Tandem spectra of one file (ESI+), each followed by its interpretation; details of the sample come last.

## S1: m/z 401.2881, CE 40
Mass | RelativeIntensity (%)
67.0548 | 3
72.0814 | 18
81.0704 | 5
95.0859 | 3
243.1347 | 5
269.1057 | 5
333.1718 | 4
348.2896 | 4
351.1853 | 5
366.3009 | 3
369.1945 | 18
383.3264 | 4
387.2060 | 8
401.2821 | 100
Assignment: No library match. No formula scored well. Small ions: 95.0859 C7H11+, 81.0704 C6H9+, 72.0814 C4H10N+, 67.0548 C5H7+. The spectrum may be mixed. Retention 380 s.

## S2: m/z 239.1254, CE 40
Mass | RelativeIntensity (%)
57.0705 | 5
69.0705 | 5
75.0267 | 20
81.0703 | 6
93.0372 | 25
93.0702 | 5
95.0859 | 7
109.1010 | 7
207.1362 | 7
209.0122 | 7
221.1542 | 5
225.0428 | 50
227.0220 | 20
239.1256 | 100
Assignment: Likely formula C11H20O4 ([M+Na]+, ion C11H20NaO4+). The spectrum may be mixed. Retention 378 s.

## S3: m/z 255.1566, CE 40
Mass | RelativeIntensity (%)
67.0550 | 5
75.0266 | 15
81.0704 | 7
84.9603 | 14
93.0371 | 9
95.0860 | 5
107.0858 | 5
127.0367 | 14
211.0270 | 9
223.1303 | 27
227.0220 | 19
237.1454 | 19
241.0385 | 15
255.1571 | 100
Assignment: Ion formula C12H24NaO4+; adduct and structure open. This ion alone may not settle the call. The spectrum may be mixed. Retention 375 s.

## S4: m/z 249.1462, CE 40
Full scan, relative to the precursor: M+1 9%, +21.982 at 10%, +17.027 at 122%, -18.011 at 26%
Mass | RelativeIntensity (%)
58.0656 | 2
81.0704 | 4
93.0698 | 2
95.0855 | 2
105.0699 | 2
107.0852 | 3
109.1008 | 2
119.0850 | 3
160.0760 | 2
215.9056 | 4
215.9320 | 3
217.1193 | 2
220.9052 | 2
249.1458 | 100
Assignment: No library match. No formula scored well. Small ions: 109.1008 C8H13+, 107.0852 C8H11+, 95.0855 C7H11+, 93.0698 C7H9+, 81.0704 C6H9+, 58.0656 C3H8N+. Retention 377 s.

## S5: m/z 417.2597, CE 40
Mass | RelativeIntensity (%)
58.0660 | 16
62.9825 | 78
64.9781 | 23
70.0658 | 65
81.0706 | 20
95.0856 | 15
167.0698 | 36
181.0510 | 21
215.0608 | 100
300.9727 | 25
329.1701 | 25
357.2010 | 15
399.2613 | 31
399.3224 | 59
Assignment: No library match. No formula scored well. Small ions: 95.0856 C7H11+, 81.0706 C6H9+, 70.0658 C4H8N+, 58.0660 C3H8N+. The spectrum may be mixed. Retention 378 s.

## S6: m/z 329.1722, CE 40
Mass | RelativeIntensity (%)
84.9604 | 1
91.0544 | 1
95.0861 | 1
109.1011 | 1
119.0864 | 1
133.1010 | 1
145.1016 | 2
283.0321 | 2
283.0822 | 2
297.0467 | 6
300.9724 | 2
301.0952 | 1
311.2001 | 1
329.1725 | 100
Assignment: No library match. No formula scored well. Small ions: 145.1016 C11H13+, 133.1010 C10H13+, 119.0864 C9H11+, 109.1011 C8H13+, 95.0861 C7H11+, 91.0544 C7H7+. The spectrum may be mixed. Retention 381 s.

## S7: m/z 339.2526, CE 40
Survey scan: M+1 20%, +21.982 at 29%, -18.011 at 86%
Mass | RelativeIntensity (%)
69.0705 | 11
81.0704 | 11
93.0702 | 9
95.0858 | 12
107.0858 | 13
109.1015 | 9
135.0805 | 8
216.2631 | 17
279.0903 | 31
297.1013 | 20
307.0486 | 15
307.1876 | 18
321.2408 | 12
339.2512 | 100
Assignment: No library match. No formula scored well. Small ions: 109.1015 C8H13+, 107.0858 C8H11+, 95.0858 C7H11+, 93.0702 C7H9+, 81.0704 C6H9+, 69.0705 C5H9+. Retention 379 s.

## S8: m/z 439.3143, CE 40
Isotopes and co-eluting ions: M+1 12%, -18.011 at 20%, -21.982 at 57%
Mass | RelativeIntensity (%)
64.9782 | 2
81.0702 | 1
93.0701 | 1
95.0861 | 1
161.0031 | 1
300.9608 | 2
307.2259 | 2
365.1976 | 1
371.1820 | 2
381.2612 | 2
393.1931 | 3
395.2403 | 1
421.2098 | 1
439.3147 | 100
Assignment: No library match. No formula scored well. Small ions: 95.0861 C7H11+, 93.0701 C7H9+, 81.0702 C6H9+. Retention 380 s.

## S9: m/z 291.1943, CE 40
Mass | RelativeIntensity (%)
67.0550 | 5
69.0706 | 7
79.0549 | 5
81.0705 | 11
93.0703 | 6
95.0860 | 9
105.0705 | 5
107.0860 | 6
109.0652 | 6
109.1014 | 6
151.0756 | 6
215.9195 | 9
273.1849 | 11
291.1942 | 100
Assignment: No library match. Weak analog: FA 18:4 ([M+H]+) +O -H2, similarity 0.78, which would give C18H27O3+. Tentative formulas, best first: C18H27O3+ (score 0.89, explains 94%). Assuming C18H27O3+: assigned ions: 273.1849 C18H25O2+, 151.0756 C9H11O2+, 109.1014 C8H13+, 109.0652 C7H9O+, 107.0860 C8H11+, 105.0705 C8H9+, 95.0860 C7H11+, 93.0703 C7H9+, 81.0705 C6H9+, 79.0549 C6H7+, 69.0706 C5H9+, 67.0550 C5H7+. Neutral losses: H2O to 273.1849. The spectrum may be mixed. Retention 379 s.

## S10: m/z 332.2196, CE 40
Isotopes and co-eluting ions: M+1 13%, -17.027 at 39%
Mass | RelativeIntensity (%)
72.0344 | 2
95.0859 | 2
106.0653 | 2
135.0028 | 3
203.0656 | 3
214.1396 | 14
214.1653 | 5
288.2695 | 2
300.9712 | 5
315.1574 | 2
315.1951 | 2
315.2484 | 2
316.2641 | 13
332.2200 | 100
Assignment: Tentative composition C18H31NNaO3+. This ion alone may not settle the call. Retention 375 s.

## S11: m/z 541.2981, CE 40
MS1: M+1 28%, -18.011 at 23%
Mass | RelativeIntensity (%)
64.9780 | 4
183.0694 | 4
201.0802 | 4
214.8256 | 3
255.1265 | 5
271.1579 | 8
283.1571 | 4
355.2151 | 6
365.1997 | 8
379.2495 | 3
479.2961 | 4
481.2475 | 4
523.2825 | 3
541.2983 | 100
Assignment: Ion formula C26H46NaO10+; adduct and structure open. This scan alone may not settle the call. Retention 379 s.

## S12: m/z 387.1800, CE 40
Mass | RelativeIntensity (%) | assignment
64.9781 | 2 | 
81.0704 | 2 | 
105.0702 | 100 | C8H9+
106.0737 | 3 | 
214.7783 | 4 | 
Assignment: Likely formula C22H26O6 ([M+H]+, ion C22H27O6+). (p = 0.90) The spectrum may be mixed. Retention 376 s.
Chance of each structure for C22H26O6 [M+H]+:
  Cc1ccc(C2OC3COC(c4ccc(C)cc4)OC3C(C(O)CO)O2)cc1 (0.51)
  Cc1ccc(C2OCC(C3OC(c4ccc(C)cc4)OC3C(O)CO)O2)cc1 (0.05)
  Cc1ccc(C2OCC(C(O)C(O)C3COC(c4ccc(C)cc4)O3)O2)cc1 (0.04)
  other (0.40)

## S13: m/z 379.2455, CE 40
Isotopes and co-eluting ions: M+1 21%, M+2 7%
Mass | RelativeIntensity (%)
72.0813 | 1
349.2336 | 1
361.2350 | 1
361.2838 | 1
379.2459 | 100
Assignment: Ion formula C20H36NaO5+; adduct and structure open. This scan alone may not settle the call. Retention 379 s.

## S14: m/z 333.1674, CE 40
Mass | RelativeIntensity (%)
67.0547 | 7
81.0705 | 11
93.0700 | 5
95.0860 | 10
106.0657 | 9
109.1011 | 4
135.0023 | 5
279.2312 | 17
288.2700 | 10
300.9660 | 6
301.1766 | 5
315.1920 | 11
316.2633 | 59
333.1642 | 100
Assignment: Likely formula C17H26O5 ([M+Na]+, ion C17H26NaO5+). The spectrum may be mixed. Retention 378 s.

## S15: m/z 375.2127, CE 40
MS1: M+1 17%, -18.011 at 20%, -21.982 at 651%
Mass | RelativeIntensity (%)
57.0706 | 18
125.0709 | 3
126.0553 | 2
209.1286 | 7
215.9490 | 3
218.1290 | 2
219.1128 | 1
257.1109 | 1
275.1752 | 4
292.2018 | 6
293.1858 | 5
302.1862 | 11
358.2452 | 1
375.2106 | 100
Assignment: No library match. No formula scored well. Small ions: 126.0553 C6H8NO2+, 57.0706 C4H9+. Retention 380 s.

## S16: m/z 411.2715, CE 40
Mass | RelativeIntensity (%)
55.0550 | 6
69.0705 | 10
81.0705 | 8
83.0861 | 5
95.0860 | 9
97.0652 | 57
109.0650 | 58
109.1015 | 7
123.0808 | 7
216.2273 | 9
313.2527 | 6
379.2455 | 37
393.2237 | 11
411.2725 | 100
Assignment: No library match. No formula scored well. Neutral losses: CH4O to 379.2455. Small ions: 123.0808 C8H11O+, 109.1015 C8H13+, 109.0650 C7H9O+, 97.0652 C6H9O+, 95.0860 C7H11+, 83.0861 C6H11+, 81.0705 C6H9+, 69.0705 C5H9+, 55.0550 C4H7+. The spectrum may be mixed. Retention 381 s.

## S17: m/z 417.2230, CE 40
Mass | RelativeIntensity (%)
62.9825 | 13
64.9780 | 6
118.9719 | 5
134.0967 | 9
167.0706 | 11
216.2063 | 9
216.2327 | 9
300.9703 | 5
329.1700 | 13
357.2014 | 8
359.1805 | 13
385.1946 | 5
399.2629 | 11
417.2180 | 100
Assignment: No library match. No formula scored well. Small ions: 134.0967 C9H12N+. The spectrum may be mixed. Retention 376 s.

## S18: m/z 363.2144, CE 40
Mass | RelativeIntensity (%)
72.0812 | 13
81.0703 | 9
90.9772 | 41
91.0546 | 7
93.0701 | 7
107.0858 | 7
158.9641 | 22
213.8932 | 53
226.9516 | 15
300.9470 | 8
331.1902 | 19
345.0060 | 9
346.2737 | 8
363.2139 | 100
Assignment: Ion formula C19H32NaO5+; adduct and structure open. This ion alone may not settle the call. The spectrum may be mixed. Retention 377 s.

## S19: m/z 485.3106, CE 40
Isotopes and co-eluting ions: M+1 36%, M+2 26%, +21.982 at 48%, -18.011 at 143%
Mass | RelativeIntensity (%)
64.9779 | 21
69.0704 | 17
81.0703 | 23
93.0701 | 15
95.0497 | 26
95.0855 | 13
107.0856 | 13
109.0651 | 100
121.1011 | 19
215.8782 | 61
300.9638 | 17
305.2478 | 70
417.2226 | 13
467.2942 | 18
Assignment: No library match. No formula scored well. Neutral losses: C6H12O6 to 305.2478. Small ions: 121.1011 C9H13+, 109.0651 C7H9O+, 107.0856 C8H11+, 95.0855 C7H11+, 95.0497 C6H7O+, 93.0701 C7H9+, 81.0703 C6H9+, 69.0704 C5H9+. Retention 377 s.

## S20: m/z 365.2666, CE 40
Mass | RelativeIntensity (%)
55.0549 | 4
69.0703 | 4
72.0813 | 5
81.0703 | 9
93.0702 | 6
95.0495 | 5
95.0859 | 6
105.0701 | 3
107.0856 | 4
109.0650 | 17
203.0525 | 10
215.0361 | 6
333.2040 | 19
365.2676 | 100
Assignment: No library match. No formula scored well. Small ions: 109.0650 C7H9O+, 107.0856 C8H11+, 105.0701 C8H9+, 95.0859 C7H11+, 95.0495 C6H7O+, 93.0702 C7H9+, 81.0703 C6H9+, 72.0813 C4H10N+, 69.0703 C5H9+, 55.0549 C4H7+. The spectrum may be mixed. Retention 379 s.

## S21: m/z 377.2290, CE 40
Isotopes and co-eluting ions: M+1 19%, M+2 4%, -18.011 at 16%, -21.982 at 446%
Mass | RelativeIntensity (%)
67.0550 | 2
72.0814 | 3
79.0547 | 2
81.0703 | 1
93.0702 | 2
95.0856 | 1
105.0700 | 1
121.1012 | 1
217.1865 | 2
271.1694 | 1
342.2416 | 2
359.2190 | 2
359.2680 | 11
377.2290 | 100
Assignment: Tentative composition C20H34NaO5+. Retention 378 s.

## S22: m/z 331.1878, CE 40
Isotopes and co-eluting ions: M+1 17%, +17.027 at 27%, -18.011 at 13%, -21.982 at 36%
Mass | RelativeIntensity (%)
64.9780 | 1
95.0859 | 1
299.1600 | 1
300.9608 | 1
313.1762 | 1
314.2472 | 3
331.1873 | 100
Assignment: Tentative composition C18H28NaO4+. Retention 376 s.

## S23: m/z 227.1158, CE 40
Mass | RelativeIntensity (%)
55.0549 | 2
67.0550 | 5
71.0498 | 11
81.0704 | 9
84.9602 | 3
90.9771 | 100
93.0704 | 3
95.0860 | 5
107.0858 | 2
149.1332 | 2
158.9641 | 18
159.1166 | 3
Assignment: Tentative composition C12H16N2NaO+. This ion alone may not settle the call. Much of the strong signal is not assigned to this ion. The spectrum may be mixed. Retention 380 s.

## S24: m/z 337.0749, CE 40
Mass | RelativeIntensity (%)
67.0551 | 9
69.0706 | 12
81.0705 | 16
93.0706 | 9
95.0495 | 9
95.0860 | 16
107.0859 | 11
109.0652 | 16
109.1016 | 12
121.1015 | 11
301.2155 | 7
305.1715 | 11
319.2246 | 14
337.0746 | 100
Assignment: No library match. Tentative formulas, best first: C10H18NaO11+ (score 0.18, explains 76%); C16H17O6S+ (score 0.12, explains 76%). Small ions: 121.1015 C9H13+, 109.1016 C8H13+, 109.0652 C7H9O+, 107.0859 C8H11+, 95.0860 C7H11+, 95.0495 C6H7O+, 93.0706 C7H9+, 81.0705 C6H9+, 69.0706 C5H9+, 67.0551 C5H7+. The spectrum may be mixed. Retention 376 s.

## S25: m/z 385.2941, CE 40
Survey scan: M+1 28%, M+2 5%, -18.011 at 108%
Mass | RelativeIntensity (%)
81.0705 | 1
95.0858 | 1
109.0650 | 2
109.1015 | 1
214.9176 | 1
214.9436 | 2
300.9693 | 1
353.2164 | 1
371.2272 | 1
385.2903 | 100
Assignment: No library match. No formula scored well. Small ions: 109.1015 C8H13+, 109.0650 C7H9O+, 95.0858 C7H11+, 81.0705 C6H9+. Retention 380 s.

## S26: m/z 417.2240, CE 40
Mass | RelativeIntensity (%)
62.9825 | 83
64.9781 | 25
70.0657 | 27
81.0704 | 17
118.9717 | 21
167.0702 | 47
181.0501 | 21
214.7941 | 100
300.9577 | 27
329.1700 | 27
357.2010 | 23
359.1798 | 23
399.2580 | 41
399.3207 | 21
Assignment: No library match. No formula scored well. Small ions: 81.0704 C6H9+, 70.0657 C4H8N+. The spectrum may be mixed. Retention 378 s.

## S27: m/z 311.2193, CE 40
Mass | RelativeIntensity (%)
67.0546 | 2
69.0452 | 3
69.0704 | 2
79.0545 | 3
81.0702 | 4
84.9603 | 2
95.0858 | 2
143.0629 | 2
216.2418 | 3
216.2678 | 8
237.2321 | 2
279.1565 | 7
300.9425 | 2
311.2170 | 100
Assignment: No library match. No formula scored well. Small ions: 95.0858 C7H11+, 81.0702 C6H9+, 79.0545 C6H7+, 69.0704 C5H9+, 69.0452 C3H5N2+, 67.0546 C5H7+. The spectrum may be mixed. Retention 376 s.

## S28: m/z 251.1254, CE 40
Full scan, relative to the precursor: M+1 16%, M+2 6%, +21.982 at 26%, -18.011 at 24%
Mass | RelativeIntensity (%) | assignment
57.0708 | 2 | C4H9+
67.0549 | 2 | C5H7+
69.0704 | 2 | C5H9+
81.0705 | 4 | C6H9+
85.0655 | 2 | C5H9O+
88.0763 | 2 | 
95.0860 | 4 | C7H11+
107.0856 | 2 | C8H11+
109.1014 | 2 | C8H13+
121.1011 | 2 | C9H13+
123.1169 | 2 | C9H15+
233.1175 | 2 | 
233.1556 | 1 | 
251.1261 | 100 | precursor
Assignment: Likely formula C12H20O4 ([M+Na]+, ion C12H20NaO4+). Likely class: Fatty Acyls. This scan alone may not settle the call. (p = 0.88). Retention 378 s.

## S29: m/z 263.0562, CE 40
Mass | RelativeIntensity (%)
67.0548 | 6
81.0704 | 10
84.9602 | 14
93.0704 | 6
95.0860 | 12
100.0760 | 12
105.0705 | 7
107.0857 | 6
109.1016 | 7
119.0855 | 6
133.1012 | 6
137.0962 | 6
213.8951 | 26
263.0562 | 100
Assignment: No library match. No formula scored well. Small ions: 119.0855 C9H11+, 107.0857 C8H11+, 105.0705 C8H9+, 100.0760 C5H10NO+, 93.0704 C7H9+, 67.0548 C5H7+. The spectrum may be mixed. Retention 380 s.

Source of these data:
Organism or sample type: Triticum aestivum
Instrument: Thermo Q Exactive HF-X Orbitrap
Sample metadata: extract: 80% methanol; material: grain; method: positive polarity, C18; strain: Zhengmai 7698; cultivar: ZM7698; sample source: wheat grains
Title: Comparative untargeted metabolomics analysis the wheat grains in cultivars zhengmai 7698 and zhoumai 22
